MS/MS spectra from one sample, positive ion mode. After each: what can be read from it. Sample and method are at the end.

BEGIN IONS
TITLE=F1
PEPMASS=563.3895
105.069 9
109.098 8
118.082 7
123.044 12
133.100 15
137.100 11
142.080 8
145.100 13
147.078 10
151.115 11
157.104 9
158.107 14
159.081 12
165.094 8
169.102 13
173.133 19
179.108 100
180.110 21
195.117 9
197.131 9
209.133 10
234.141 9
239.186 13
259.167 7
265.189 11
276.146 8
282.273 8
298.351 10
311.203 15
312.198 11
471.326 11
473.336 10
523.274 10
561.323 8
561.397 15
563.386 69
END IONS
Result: By mass alone: 173.133 C13H17+, 169.102 C13H13+. tR 661 s.

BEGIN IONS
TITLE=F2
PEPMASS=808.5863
125.000 5 C2H6O4P+
128.077 4
128.107 3
140.968 4
146.982 3
160.153 4
184.074 100 C5H15NO4P+
185.078 10
186.076 3
196.071 6
320.149 4
337.100 5
379.296 3
380.173 3
381.307 3
388.238 3
421.254 3
510.332 3
519.361 14 C31H52O4P+
520.373 9
521.368 4
593.372 4
633.367 6
701.468 5
746.501 3
750.523 3
790.575 17 C46H81NO7P+
791.581 7
792.575 7
794.572 3
804.528 3
805.548 6
805.610 5
806.540 4
806.673 11
808.578 23 precursor
END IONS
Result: Likely the lipid PC 38:5 (C46H82NO8P, [M+H]+). Estimated probability 0.74. tR 663 s.

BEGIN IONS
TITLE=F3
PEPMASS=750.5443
109.104 11
146.979 9
161.132 9 C12H17+
177.164 7 C13H21+
184.073 100 C5H15NO4P+
210.143 12
236.148 24
252.228 9
294.312 12
359.258 46 C23H35O3+
360.258 9
361.273 9 C23H37O3+
390.833 9
392.288 28
393.293 12
482.268 19 C25H41NO6P+
482.386 9
484.268 10
488.395 17
500.396 23
501.393 9 C32H53O4+
568.529 13 C35H70NO4+
586.537 29
587.536 10
609.527 14 C41H69O3+
610.527 10
611.507 15
618.465 8 C37H65NO4P+
709.366 10
736.523 9 C42H75NO7P+
747.514 8
747.665 32
748.501 25
748.616 13
748.660 14
750.540 50 precursor
END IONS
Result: Tentative composition C43H77NO7P+. Class: Glycerophospholipids. Estimated probability 0.74. tR 668 s.

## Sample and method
Source: Tunicata
Acquired on: Bruker Maxis qTOF
Preparation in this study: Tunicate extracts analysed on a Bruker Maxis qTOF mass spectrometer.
Material: tunicate extract
Setting: South Africa marine collection
Method: Bruker Maxis qTOF
Dataset: South African Tunicate Collection
Accession: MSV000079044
